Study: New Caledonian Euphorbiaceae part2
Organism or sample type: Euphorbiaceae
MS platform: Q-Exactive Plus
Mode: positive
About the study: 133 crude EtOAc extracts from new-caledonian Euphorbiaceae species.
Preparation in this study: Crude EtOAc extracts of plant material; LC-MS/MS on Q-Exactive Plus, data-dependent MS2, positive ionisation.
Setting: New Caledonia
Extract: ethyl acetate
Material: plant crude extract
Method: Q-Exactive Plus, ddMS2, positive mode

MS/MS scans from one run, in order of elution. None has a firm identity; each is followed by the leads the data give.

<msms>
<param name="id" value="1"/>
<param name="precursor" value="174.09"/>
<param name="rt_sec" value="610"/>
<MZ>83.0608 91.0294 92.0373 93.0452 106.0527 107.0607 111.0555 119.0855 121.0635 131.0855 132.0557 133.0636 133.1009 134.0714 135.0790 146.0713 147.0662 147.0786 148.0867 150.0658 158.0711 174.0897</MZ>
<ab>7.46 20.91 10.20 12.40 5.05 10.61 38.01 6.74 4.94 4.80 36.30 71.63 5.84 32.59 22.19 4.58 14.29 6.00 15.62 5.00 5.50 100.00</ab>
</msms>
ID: By mass alone: 158.0711 C9H8N3+, 146.0713 C8H8N3+, 134.0714 C7H8N3+, 132.0557 C7H6N3+, 131.0855 C10H11+, 119.0855 C9H11+, 107.0607 C6H7N2+. Formula: undetermined. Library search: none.

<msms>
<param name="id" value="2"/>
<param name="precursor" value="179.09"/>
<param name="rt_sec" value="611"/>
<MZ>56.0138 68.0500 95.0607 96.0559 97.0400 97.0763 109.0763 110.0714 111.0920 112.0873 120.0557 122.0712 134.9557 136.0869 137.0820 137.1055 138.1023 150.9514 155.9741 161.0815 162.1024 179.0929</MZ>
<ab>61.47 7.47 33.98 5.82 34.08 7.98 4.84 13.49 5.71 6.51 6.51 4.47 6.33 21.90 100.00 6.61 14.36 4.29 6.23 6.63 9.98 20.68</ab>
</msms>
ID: By mass alone: 112.0873 C5H10N3+, 111.0920 C6H11N2+, 110.0714 C5H8N3+, 97.0763 C5H9N2+, 97.0400 C4H5N2O+, 96.0559 C4H6N3+, 95.0607 C5H7N2+, 68.0500 C4H6N+, 56.0138 C2H2NO+. Formula: undetermined. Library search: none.

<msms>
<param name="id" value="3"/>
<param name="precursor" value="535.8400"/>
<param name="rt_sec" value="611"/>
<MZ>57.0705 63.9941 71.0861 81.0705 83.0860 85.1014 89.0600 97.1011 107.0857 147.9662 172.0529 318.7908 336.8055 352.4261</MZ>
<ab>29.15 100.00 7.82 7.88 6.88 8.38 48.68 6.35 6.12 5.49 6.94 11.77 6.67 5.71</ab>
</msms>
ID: By mass alone: 107.0857 C8H11+, 97.1011 C7H13+, 89.0600 C4H9O2+, 85.1014 C6H13+, 83.0860 C6H11+, 81.0705 C6H9+, 71.0861 C5H11+, 57.0705 C4H9+. Commonly read as 89.0600 (polyethylene glycol unit), though other structures fit. Formula: undetermined. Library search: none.

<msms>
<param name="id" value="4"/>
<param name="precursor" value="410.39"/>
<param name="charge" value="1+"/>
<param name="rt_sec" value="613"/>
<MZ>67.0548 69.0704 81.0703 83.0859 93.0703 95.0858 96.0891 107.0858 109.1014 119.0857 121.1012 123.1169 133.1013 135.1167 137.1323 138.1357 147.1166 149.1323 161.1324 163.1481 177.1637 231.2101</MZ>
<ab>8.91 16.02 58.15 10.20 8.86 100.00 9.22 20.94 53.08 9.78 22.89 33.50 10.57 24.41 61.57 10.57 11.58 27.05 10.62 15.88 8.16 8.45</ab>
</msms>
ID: By mass alone: 163.1481 C12H19+, 161.1324 C12H17+, 149.1323 C11H17+, 147.1166 C11H15+, 137.1323 C10H17+, 119.0857 C9H11+, 109.1014 C8H13+, 107.0858 C8H11+, 95.0858 C7H11+, 93.0703 C7H9+, 83.0859 C6H11+, 81.0703 C6H9+, 69.0704 C5H9+, 67.0548 C5H7+. Formula: undetermined. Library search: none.

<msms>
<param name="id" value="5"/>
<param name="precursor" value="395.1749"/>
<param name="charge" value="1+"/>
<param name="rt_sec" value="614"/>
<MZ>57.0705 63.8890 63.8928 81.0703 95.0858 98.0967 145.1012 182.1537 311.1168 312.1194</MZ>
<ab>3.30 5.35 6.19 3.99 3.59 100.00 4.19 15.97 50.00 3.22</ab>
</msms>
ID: By mass alone: 98.0967 C6H12N+. Formula: undetermined. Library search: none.

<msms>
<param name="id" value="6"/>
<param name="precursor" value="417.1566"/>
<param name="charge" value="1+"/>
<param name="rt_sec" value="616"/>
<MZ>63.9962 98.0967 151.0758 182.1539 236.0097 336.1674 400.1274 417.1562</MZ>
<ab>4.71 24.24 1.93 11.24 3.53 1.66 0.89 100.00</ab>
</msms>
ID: By mass alone: 98.0967 C6H12N+. Formula: undetermined. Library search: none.

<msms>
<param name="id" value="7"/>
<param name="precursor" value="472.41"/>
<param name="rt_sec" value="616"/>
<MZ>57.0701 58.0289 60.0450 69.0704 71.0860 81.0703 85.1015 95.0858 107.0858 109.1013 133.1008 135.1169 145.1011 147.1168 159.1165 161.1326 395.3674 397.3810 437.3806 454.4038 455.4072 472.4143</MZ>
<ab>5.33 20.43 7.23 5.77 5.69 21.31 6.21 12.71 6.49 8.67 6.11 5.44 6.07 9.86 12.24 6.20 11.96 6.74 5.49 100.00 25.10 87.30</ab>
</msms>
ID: By mass alone: 161.1326 C12H17+, 159.1165 C12H15+, 147.1168 C11H15+, 145.1011 C11H13+, 109.1013 C8H13+, 107.0858 C8H11+, 95.0858 C7H11+, 85.1015 C6H13+, 81.0703 C6H9+, 71.0860 C5H11+, 69.0704 C5H9+, 60.0450 C2H6NO+, 58.0289 C2H4NO+, 57.0701 C4H9+. Formula: undetermined. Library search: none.

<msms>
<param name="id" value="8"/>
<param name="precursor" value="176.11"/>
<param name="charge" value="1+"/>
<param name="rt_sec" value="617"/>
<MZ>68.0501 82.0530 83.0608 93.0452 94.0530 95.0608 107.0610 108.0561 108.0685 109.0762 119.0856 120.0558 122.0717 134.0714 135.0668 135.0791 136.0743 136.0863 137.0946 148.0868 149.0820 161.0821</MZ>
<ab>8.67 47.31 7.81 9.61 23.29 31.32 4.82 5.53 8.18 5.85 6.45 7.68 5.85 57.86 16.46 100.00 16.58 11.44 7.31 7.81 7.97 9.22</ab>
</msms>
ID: Formula: undetermined. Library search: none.

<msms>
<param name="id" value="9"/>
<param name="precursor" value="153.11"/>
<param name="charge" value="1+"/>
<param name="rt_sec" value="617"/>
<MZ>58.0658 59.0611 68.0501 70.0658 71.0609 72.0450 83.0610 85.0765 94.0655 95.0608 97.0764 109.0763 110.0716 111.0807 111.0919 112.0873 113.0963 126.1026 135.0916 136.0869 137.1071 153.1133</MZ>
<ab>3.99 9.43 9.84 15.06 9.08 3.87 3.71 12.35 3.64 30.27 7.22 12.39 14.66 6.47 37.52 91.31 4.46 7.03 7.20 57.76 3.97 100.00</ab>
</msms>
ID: By mass alone: 85.0765 C4H9N2+, 71.0609 C3H7N2+, 70.0658 C4H8N+, 59.0611 C2H7N2+. Commonly read as 70.0658 (proline immonium), though other structures fit. Formula: undetermined. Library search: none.

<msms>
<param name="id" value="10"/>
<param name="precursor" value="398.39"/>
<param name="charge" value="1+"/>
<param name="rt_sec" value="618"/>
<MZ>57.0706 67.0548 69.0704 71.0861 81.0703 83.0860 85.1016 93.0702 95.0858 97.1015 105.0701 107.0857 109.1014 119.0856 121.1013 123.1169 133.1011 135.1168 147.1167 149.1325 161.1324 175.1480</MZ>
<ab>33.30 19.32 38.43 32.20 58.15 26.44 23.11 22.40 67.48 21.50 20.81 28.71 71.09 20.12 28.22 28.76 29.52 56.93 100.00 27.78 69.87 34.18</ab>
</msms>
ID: By mass alone: 161.1324 C12H17+, 149.1325 C11H17+, 147.1167 C11H15+, 119.0856 C9H11+, 109.1014 C8H13+, 107.0857 C8H11+, 105.0701 C8H9+, 97.1015 C7H13+, 95.0858 C7H11+, 93.0702 C7H9+, 85.1016 C6H13+, 83.0860 C6H11+, 81.0703 C6H9+, 71.0861 C5H11+, 69.0704 C5H9+, 67.0548 C5H7+, 57.0706 C4H9+. Formula: undetermined. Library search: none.

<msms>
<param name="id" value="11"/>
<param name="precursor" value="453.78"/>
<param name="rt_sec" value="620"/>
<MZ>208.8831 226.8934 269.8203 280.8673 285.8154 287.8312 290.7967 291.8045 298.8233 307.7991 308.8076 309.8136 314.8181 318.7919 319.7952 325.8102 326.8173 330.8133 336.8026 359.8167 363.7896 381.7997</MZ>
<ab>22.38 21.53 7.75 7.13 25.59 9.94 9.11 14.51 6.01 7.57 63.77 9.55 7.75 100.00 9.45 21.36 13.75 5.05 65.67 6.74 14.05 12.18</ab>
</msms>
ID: Reads as inorganic or metal-containing ion. (p = 0.80)

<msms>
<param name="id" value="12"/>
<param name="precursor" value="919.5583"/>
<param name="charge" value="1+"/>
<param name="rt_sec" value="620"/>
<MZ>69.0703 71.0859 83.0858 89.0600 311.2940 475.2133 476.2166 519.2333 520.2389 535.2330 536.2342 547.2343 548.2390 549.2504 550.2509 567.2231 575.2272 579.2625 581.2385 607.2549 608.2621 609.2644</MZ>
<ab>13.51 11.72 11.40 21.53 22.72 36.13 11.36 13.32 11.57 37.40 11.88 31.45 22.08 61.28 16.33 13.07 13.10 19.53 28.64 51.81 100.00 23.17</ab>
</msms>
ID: By mass alone: 89.0600 C4H9O2+, 83.0858 C6H11+, 71.0859 C5H11+, 69.0703 C5H9+. Commonly read as 89.0600 (polyethylene glycol unit), though other structures fit. Formula: undetermined. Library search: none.

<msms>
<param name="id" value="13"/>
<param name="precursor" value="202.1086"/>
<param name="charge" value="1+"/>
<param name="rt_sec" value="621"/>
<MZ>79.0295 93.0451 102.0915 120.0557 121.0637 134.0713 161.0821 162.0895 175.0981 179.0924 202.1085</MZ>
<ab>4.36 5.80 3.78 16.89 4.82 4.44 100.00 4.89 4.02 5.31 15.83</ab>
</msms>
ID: By mass alone: 120.0557 C6H6N3+, 93.0451 C5H5N2+. Formula: undetermined. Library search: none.

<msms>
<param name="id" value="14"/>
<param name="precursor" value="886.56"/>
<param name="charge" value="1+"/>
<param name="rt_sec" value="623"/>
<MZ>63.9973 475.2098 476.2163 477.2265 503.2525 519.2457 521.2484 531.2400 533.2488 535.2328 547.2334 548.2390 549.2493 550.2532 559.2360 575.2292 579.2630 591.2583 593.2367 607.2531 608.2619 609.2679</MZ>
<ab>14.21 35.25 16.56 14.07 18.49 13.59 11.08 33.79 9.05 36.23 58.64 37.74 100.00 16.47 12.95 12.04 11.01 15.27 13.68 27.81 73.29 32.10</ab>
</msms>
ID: Best ion formula, uncertain: C55H73N4O6+. What was isolated is the M+1 isotope of that ion. (p = 0.62)

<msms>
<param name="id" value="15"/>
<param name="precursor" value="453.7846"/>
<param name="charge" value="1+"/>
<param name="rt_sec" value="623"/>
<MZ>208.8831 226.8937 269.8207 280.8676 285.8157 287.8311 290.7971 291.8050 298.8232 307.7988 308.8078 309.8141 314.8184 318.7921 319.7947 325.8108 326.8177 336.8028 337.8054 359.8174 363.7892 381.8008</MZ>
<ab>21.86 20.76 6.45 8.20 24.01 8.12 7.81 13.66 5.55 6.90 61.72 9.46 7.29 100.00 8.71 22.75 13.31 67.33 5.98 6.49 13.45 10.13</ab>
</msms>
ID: Reads as inorganic or metal-containing ion. (p = 0.80)

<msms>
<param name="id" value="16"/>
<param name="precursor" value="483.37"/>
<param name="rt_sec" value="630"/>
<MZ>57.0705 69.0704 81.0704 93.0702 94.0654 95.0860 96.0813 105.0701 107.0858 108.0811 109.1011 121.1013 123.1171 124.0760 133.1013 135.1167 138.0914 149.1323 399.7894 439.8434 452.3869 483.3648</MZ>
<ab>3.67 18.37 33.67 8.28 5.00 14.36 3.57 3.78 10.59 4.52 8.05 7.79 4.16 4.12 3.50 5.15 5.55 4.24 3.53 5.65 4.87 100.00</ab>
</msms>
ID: By mass alone: 149.1323 C11H17+, 138.0914 C8H12NO+, 124.0760 C7H10NO+, 109.1011 C8H13+, 108.0811 C7H10N+, 107.0858 C8H11+, 105.0701 C8H9+, 96.0813 C6H10N+, 95.0860 C7H11+, 94.0654 C6H8N+, 93.0702 C7H9+, 81.0704 C6H9+, 69.0704 C5H9+, 57.0705 C4H9+. Formula: undetermined. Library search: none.

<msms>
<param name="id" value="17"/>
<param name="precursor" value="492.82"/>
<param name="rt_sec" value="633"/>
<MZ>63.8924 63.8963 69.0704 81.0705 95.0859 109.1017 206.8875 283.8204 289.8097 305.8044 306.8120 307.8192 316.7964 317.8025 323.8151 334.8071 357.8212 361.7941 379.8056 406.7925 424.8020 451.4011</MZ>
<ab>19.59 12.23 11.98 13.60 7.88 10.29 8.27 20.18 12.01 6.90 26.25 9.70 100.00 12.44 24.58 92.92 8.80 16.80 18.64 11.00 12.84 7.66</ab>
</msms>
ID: Reads as inorganic or metal-containing ion. (p = 0.80)

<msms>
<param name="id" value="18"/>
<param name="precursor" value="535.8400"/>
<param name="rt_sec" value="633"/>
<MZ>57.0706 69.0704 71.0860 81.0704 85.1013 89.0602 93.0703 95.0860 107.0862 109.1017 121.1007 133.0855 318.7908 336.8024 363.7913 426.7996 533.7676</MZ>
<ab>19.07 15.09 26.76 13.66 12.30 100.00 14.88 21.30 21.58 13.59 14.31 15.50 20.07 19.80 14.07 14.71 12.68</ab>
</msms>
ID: Reads as inorganic or metal-containing ion. This scan alone may not settle the call. (p = 0.77)

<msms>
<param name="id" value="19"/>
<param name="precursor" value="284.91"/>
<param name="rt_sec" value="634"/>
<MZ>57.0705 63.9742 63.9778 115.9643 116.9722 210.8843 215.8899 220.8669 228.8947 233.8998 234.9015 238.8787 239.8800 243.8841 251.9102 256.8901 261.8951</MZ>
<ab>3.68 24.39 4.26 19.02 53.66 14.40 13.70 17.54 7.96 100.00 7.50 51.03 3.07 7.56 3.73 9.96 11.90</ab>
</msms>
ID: Reads as inorganic or metal-containing ion. (p = 0.80)

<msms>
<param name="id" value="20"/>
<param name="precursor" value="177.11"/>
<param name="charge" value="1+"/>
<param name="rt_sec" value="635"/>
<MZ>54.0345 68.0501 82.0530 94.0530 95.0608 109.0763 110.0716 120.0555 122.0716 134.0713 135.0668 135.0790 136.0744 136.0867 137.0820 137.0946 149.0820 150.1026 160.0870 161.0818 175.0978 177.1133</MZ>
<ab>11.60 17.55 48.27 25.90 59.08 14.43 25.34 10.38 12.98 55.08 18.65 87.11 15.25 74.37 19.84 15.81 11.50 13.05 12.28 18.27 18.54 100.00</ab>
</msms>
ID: By mass alone: 110.0716 C5H8N3+, 109.0763 C6H9N2+, 95.0608 C5H7N2+, 68.0501 C4H6N+, 54.0345 C3H4N+. Commonly read as 110.0716 (histidine immonium), though other structures fit. Formula: undetermined. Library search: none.

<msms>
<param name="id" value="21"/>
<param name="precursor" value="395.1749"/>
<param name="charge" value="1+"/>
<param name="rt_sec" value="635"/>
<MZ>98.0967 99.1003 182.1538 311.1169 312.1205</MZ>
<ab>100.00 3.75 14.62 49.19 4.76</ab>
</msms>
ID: By mass alone: 98.0967 C6H12N+. Formula: undetermined. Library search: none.

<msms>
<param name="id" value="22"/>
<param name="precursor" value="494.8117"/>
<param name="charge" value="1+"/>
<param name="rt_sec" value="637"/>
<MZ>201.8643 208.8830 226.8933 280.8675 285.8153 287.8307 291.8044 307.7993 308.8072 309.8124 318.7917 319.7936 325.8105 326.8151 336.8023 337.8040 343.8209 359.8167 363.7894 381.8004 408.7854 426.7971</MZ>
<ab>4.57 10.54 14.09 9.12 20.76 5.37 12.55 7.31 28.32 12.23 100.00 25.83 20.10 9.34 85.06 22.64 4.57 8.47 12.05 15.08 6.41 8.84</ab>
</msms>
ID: Reads as inorganic or metal-containing ion. (p = 0.80)
